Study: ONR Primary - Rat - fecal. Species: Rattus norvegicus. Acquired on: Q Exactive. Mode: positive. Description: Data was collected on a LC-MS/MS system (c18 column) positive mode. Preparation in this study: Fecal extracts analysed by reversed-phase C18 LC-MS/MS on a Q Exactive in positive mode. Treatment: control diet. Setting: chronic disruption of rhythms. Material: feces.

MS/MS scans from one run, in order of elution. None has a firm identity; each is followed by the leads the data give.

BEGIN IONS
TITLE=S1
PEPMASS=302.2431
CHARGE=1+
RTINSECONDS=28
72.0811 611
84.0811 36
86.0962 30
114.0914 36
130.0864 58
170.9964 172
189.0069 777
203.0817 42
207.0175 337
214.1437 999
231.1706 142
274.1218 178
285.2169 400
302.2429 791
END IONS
Ion C15H32N3O3+, likely [M+H]+ of C15H31N3O3; structure open. Estimated probability 0.90.
Structure candidates for C15H31N3O3 [M+H]+, most likely first: NCCCCNCCCNC(=O)CCCCCCC(=O)O (in silico): 17%; NCCCNCCCCNC(=O)CCCCCCC(=O)O (in silico): 3%; none of these: 80%
Fragment ions: 302.2429 C15H32N3O3+ precursor; 285.2169 C15H29N2O3+; 231.1706 C11H23N2O3+; 214.1437 C11H20NO3+; 130.0864 C6H12NO2+; 72.0811 C4H10N+

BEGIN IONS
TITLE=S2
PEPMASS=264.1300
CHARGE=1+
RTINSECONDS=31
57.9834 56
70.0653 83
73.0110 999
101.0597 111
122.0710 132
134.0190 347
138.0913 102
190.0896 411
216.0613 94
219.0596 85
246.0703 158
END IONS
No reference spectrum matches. No confident formula. By mass alone: 138.0913 C8H12NO+, 122.0710 C6H8N3+, 101.0597 C5H9O2+.

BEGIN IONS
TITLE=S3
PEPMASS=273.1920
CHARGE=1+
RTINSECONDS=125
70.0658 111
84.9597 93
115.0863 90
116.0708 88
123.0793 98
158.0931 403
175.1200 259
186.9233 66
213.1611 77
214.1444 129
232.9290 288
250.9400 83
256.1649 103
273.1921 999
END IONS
Best ion formula, uncertain: C12H25N4O3+. The call may need more than this one scan. Estimated probability 0.62.
Structure candidates for C12H24N4O3 [M+H]+, most likely first: CCC(C)C(NC(=O)CCCCNC(=N)N)C(=O)O (in silico): 6%; CC(C)CC(NC(=O)CCCCNC(=N)N)C(=O)O (in silico): 4%; none of these: 90%
Fragment ions: 273.1921 C12H25N4O3+ precursor; 256.1649 C12H22N3O3+; 214.1444 C11H20NO3+; 158.0931 C6H12N3O2+; 123.0793 C6H9N3+•; 116.0708 C5H10NO2+; 115.0863 C5H11N2O+; 70.0658 C4H8N+

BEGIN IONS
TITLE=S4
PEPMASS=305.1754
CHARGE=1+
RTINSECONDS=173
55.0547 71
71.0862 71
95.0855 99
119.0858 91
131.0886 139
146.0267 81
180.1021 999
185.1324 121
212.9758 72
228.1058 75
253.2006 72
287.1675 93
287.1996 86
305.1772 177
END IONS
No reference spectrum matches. No confident formula. By mass alone: 119.0858 C9H11+, 95.0855 C7H11+, 71.0862 C5H11+, 55.0547 C4H7+.

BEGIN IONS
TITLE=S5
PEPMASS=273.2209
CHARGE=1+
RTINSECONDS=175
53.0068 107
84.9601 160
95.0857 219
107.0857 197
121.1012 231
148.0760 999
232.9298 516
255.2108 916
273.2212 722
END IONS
Ion C19H29O+, likely [M+H]+ of C19H28O; structure open.

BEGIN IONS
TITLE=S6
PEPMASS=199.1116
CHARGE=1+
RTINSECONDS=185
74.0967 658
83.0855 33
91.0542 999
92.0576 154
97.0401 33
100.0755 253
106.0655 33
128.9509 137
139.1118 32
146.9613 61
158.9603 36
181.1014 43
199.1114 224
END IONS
Best ion formula, uncertain: C14H15O+.

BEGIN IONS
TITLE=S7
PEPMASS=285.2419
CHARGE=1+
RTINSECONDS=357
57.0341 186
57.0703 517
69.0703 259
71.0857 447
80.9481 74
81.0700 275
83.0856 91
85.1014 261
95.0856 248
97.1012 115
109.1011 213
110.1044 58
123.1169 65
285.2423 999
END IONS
Ion C17H33O3+, likely [M+H-H2O]+ of C17H34O4; structure open. Likely class: Glycerolipids. Estimated probability 0.85.
Fragment ions: 285.2423 C17H33O3+ precursor; 123.1169 C9H15+; 109.1011 C8H13+; 97.1012 C7H13+; 95.0856 C7H11+; 85.1014 C6H13+; 83.0856 C6H11+; 81.0700 C6H9+; 71.0857 C5H11+; 69.0703 C5H9+; 57.0703 C4H9+; 57.0341 C3H5O+

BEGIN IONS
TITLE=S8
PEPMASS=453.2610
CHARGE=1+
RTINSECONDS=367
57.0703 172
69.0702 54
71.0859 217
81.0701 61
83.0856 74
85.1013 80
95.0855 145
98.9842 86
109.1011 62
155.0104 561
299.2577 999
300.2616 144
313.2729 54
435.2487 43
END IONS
Best ion formula, uncertain: C21H42O8P+. Likely class: Glycerophospholipids. Estimated probability 0.70.
Fragment ions: 435.2487 C21H40O7P+; 313.2729 C19H37O3+; 299.2577 C18H35O3+; 155.0104 C3H8O5P+; 109.1011 C8H13+; 98.9842 H4O4P+; 95.0855 C7H11+; 85.1013 C6H13+; 83.0856 C6H11+; 81.0701 C6H9+; 71.0859 C5H11+; 69.0702 C5H9+; 57.0703 C4H9+

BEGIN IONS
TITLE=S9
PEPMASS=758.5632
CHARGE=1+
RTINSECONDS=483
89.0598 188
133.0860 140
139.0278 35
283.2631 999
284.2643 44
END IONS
Likely CCCCCCCCCCCCCCCC(=O)OCCOCCOCCOCCOCCOCCOCCOCCOCCOCCOCCO or a close isomer (C38H76O13, [M+NH4]+). Likely class: Fatty Acyls. Estimated probability 0.71.
Structure candidates for C38H76O13 [M+NH4]+, most likely first: CCCCCCCCCCCCCCCC(=O)OCCOCCOCCOCCOCCOCCOCCOCCOCCOCCOCCO: 71%; none of these: 29%
Fragment ions: 283.2631 C18H35O2+; 133.0860 C6H13O3+; 89.0598 C4H9O2+

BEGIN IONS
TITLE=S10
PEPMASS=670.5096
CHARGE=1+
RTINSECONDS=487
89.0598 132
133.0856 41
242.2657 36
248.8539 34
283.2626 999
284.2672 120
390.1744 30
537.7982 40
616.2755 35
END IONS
[M+NH4]+ of C34H68O11; a weak lead is CCCCCCCCCCCCCCCC(=O)OCCOCCOCCOCCOCCOCCOCCOCCOCCO or something close to it. Likely class: Fatty Acyls. Estimated probability 0.70.
Structure candidates for C34H68O11 [M+NH4]+, most likely first: CCCCCCCCCCCCCCCC(=O)OCCOCCOCCOCCOCCOCCOCCOCCOCCO: 70%; none of these: 30%
Fragment ions: 283.2626 C18H35O2+; 133.0856 C6H13O3+; 89.0598 C4H9O2+

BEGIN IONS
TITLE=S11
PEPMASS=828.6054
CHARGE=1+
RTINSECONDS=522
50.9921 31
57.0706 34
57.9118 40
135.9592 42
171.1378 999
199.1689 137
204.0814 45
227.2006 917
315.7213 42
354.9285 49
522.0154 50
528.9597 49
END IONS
Likely CCCCCCCCCCCC(=O)OCCOCCOCCOCCOCCOCCOCCOCCOCCOCCOCCOC(=O)CCCCCCC or a close isomer (C42H82O14, [M+NH4]+). Estimated probability 0.73.
Structure candidates for C42H82O14 [M+NH4]+, most likely first: CCCCCCCCCCCC(=O)OCCOCCOCCOCCOCCOCCOCCOCCOCCOCCOCCOC(=O)CCCCCCC: 73%; none of these: 27%
Fragment ions: 227.2006 C14H27O2+; 204.0814 C15H10N+; 199.1689 C12H23O2+; 171.1378 C10H19O2+
